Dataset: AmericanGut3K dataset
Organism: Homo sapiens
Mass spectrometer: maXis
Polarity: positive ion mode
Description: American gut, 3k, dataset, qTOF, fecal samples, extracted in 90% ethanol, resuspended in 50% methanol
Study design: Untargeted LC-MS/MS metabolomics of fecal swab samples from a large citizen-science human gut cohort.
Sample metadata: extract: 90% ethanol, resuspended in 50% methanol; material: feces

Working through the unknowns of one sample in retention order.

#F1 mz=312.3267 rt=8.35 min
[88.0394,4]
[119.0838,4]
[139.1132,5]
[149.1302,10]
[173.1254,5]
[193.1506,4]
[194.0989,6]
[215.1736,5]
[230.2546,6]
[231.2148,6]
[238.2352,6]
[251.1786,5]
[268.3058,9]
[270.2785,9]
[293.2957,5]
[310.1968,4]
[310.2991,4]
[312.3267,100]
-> Ion formula probably C20H42NO+. A better scan would help confirm this.

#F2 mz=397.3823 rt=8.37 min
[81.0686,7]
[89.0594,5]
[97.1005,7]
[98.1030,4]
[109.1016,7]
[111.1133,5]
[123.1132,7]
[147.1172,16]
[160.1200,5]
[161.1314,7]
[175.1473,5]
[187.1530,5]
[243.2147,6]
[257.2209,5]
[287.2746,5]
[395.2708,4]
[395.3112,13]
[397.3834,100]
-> Ion formula probably C29H49+.

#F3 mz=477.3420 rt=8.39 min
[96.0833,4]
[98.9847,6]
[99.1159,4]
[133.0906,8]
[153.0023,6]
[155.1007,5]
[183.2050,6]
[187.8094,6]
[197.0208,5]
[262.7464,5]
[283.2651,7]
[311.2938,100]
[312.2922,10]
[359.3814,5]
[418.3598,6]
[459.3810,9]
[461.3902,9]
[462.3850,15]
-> Ion formula probably C25H49O8+. A better scan would help confirm this. Confidence 0.76.
Assigned peaks: 311.2938 C20H39O2+; 153.0023 C3H5O7+; 99.1159 C7H15+

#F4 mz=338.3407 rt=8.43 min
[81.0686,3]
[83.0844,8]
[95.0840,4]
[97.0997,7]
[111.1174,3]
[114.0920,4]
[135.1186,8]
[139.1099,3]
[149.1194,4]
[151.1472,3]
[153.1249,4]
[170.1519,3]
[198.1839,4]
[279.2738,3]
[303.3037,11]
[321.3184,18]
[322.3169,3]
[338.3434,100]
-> Neutral losses: H2O + NH3 to 303.3037. Fragments with one fitting formula: 151.1472 C11H19+.

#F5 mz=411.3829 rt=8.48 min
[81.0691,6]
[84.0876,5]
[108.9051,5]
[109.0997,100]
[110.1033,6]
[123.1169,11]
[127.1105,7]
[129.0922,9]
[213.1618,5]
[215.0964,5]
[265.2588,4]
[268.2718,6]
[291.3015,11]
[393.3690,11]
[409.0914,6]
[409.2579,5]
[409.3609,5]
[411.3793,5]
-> Ion formula probably C26H51O3+.

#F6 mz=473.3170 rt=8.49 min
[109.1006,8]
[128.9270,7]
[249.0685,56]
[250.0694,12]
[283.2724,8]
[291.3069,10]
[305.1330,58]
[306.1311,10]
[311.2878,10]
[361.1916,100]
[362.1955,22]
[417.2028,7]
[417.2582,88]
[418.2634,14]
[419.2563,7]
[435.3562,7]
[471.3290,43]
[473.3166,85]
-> Ion formula probably C29H46O3P+. A better scan would help confirm this.

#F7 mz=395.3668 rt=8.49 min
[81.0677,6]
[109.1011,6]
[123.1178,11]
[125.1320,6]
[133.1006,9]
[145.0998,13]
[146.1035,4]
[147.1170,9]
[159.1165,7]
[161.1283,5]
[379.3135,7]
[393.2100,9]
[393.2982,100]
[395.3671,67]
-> Ion formula C29H47+; adduct and structure open. A better scan would help confirm this.

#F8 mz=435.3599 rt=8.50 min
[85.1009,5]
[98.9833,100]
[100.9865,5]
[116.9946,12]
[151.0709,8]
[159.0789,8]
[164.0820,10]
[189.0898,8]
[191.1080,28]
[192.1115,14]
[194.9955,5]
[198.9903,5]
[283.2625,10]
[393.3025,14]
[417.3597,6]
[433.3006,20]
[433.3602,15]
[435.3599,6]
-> [M+H]+ of C24H51O4P; a weak lead is Tris(2-ethylhexyl)phosphate, CCCCC(CC)COP(=O)(OCC(CC)CCCC)OCC(CC)CCCC or something close to it.

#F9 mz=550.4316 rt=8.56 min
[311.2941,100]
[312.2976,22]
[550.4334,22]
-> Candidate ion formulas, none certain: C29H60NO8+ 0.29.

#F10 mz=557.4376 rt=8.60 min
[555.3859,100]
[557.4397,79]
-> Ion formula probably C30H62NaO7+. Another ion of the same compound would help confirm this.

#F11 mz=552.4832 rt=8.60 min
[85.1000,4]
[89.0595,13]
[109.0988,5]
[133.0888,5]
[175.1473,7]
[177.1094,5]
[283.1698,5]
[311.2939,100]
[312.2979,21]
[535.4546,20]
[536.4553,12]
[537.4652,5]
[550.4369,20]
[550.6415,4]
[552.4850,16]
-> C30H66NO7+; most likely C30H62O7 as [M+NH4]+. No structure assigned. Much of the strong signal is not assigned to this ion.

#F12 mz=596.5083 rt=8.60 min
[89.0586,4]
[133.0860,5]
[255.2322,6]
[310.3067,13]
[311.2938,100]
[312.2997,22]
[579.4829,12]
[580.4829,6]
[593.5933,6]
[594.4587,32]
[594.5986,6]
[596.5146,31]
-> C32H70NO8+; most likely C32H66O8 as [M+NH4]+. No structure assigned. A better scan would help confirm this. Confidence 0.70.
Assigned peaks: 596.5146 C32H70NO8+ precursor; 579.4829 C32H67O8+ loss of NH3; 311.2938 C20H39O2+; 255.2322 C16H31O2+
Ranked candidates for C32H66O8 [M+NH4]+: CCCCCCCCCCCCCCCCCCOCCOCCOCCOCCOCCOCCOCCO: 0.24; none of these: 0.76

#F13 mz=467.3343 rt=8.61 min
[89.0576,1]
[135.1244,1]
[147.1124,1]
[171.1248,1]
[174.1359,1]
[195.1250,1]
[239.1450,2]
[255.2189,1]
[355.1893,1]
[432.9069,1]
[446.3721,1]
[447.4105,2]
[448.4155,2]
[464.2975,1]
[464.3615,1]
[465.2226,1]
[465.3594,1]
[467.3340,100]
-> Ion formula probably C27H47O6+. A better scan would help confirm this.

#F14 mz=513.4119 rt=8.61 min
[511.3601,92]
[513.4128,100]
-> Ion formula C28H58NaO6+; adduct and structure open. Another ion of the same compound would help confirm this.

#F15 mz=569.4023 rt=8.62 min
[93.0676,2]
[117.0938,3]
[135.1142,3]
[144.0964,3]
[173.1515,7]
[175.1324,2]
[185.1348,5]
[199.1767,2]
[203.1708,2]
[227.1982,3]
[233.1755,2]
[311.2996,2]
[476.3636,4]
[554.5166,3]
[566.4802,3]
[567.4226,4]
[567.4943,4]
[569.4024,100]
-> Ion formula probably C30H58NaO8+. A better scan would help confirm this.

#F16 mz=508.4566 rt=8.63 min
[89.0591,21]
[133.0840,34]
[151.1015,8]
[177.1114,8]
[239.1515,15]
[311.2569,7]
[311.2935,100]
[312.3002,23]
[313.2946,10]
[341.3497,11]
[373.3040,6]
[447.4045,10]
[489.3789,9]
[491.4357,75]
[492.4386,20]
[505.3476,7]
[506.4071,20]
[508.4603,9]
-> Fragments with one fitting formula: 89.0591 C4H9O2+. Commonly read as 89.0591 (polyethylene glycol unit), though other structures fit.

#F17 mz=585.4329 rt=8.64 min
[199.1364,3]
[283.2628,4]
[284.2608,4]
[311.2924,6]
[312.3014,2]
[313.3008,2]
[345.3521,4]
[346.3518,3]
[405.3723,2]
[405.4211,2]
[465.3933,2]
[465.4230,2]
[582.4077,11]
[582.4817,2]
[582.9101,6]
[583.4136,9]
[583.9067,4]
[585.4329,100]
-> No confident match or formula.

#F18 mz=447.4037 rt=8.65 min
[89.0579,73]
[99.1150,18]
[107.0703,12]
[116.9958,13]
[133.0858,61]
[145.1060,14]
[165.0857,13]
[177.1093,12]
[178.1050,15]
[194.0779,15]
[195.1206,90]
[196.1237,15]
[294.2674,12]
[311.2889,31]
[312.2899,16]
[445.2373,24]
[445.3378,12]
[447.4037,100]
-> Ion formula C26H55O5+; adduct and structure open. A better scan would help confirm this. Much of the strong signal is not assigned to this ion.

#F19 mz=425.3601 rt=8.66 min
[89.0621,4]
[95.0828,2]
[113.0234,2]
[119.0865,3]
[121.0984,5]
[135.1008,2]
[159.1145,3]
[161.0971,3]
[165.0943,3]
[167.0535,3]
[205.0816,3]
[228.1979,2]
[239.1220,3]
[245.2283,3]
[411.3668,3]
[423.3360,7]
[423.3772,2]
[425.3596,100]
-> Fragments with one fitting formula: 135.1008 C6H15O3+, 113.0234 C5H5O3+.

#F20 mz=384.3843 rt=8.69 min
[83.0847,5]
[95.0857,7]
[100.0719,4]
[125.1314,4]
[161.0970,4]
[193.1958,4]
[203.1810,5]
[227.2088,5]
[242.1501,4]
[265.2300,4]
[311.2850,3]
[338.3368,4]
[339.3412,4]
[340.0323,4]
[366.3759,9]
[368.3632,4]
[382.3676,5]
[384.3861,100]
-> Fragments with one fitting formula: 95.0857 C7H11+, 83.0847 C6H11+.

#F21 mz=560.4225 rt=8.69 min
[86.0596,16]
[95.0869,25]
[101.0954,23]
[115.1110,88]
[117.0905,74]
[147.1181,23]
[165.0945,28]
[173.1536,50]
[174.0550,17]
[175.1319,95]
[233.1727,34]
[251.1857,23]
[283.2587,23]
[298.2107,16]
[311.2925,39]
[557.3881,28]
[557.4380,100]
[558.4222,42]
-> Fragments with one fitting formula: 173.1536 C10H21O2+, 117.0905 C6H13O2+, 86.0596 C4H8NO+.

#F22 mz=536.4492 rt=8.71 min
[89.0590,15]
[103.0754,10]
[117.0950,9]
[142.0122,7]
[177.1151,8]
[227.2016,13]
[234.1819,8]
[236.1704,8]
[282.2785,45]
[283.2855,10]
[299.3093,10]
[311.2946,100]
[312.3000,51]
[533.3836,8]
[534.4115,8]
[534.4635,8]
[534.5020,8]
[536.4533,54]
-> Ion formula probably C29H62NO7+. A better scan would help confirm this.

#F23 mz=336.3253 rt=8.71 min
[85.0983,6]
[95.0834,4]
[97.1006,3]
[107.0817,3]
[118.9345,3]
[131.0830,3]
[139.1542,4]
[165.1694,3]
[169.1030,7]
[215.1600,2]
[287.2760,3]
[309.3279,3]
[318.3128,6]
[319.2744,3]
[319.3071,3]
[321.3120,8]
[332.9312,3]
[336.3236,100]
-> Ion formula probably C22H42NO+. A better scan would help confirm this.

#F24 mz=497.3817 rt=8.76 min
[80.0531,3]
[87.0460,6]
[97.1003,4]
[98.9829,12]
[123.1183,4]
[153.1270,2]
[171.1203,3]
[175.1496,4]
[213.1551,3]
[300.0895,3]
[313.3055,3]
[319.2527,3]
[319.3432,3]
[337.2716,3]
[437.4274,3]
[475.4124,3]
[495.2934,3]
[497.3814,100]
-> Fragments with one fitting formula: 153.1270 C10H17O+, 97.1003 C7H13+.

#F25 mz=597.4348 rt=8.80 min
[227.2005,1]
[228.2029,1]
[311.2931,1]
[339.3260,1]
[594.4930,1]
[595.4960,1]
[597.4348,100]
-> Ion formula probably C32H62NaO8+. Another ion of the same compound would help confirm this. Confidence 0.72.
Assigned peaks: 597.4348 C32H62NaO8+ precursor; 339.3260 C22H43O2+; 311.2931 C20H39O2+; 227.2005 C14H27O2+
